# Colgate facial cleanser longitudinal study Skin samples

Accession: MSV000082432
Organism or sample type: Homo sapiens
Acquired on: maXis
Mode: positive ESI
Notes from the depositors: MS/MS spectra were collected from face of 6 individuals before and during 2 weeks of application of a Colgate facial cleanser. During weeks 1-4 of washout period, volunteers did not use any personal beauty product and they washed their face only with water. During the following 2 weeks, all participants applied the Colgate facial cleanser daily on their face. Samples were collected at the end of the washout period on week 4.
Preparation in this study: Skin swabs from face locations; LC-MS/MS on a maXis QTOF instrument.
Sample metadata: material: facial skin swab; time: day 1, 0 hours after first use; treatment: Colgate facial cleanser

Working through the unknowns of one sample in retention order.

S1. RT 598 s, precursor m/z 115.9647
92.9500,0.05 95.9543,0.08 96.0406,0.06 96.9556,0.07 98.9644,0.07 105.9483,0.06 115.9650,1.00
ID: Likely inorganic or metal-containing ion.

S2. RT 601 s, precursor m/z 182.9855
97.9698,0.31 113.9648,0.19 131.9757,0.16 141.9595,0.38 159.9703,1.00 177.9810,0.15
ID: Likely inorganic or metal-containing ion.

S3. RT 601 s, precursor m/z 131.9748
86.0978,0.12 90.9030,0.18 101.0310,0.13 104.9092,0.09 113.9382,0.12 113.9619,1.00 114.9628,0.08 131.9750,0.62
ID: Likely inorganic or metal-containing ion.

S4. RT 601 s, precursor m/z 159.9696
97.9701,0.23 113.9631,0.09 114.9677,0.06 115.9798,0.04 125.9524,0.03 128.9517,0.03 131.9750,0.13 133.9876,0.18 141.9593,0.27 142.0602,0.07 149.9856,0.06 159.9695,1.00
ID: Likely inorganic or metal-containing ion.

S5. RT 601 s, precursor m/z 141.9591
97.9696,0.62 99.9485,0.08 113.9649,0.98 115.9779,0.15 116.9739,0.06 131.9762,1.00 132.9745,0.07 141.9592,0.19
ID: Likely inorganic or metal-containing ion.
